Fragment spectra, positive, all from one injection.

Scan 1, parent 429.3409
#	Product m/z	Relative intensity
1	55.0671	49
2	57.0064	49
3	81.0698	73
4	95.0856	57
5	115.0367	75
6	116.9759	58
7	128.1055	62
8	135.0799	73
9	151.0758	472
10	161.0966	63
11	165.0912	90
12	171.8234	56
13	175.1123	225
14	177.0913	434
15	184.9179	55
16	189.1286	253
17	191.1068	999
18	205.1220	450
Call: Small ions: 151.0758 C9H11O2+, 95.0856 C7H11+, 81.0698 C6H9+. No confident formula. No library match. tR 6.8 min.

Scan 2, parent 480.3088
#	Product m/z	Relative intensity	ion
1	62.0605	230	C2H8NO+
2	67.0546	89	C5H7+
3	69.0702	87	C5H9+
4	81.0702	83	C6H9+
5	83.0858	83	C6H11+
6	86.0968	384	C5H12N+
7	104.1071	662	C5H14NO+
8	124.9998	141	C2H6O4P+
9	126.0221	459
10	181.0264	134	C5H10O5P+
11	184.0741	301	C5H15NO4P+
12	240.1001	73	C8H19NO5P+
13	308.2952	139	C20H38NO+
14	319.2425	94
15	337.2528	398
16	339.2900	999	C21H39O3+
17	383.6965	73
18	462.2657	317
Call: Ion formula C23H47NO7P+; adduct and structure open. Class: Glycerophospholipids. A better scan would help confirm this. tR 6.3 min.

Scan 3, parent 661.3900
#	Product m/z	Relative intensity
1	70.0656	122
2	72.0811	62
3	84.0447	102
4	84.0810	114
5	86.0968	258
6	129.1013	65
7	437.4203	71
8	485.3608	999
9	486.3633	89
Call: Small ions: 86.0968 C5H12N+, 84.0810 C5H10N+, 84.0447 C4H6NO+, 72.0811 C4H10N+, 70.0656 C4H8N+. Often a marker: 86.0968 (leucine or isoleucine immonium); isomers are possible. No confident formula. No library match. tR 6.3 min.

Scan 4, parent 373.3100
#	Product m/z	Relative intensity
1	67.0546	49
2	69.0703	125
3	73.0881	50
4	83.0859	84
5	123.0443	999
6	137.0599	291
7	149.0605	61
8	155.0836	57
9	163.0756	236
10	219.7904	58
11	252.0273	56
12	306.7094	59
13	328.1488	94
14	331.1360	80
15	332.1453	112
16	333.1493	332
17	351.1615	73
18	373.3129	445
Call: Small ions: 123.0443 C7H7O2+, 83.0859 C6H11+, 69.0703 C5H9+. No confident formula. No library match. tR 6.3 min.

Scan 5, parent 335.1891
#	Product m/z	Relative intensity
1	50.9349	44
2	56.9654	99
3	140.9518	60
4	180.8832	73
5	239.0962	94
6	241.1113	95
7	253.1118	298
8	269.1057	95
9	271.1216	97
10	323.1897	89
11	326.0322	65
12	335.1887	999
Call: Likely calcium adduct ion: CaC18H31O3+. tR 6.8 min.

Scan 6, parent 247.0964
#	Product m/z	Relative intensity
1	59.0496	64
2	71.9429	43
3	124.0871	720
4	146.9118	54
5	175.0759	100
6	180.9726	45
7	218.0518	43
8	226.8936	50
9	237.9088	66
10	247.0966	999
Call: Small ions: 124.0871 C6H10N3+, 59.0496 C3H7O+. No confident formula. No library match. tR 6.1 min.

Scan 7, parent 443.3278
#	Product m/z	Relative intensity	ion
1	89.0601	47
2	100.0323	44
3	146.0605	66	C9H8NO+
4	159.0925	475	C10H11N2+
5	188.0710	999	C11H10NO2+
6	205.0980	260	C11H13N2O2+
7	244.8046	45
8	319.9617	49
9	416.4193	48
Call: [M+H]+ of C27H42N2O3; a weak lead is C16:0 N-Acyl Tryptophan, CCCCCCCCCCCCCCCC(=O)NC(Cc1c[nH]c2ccccc12)C(=O)O or something close to it. tR 7.9 min.
Ranked candidates for C27H42N2O3 [M+H]+: C16:0 N-Acyl Tryptophan, CCCCCCCCCCCCCCCC(=O)NC(Cc1c[nH]c2ccccc12)C(=O)O 0.66; something else 0.34

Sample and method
Organism or sample type: Mus musculus
Mass spectrometer: Q Exactive
Preparation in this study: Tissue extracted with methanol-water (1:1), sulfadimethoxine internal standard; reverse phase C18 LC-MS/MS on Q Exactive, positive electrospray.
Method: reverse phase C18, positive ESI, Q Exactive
Extract: methanol-water (1:1)
Dataset: ABX 3D Mouse Plates 1-16
Keywords: 3DMouse
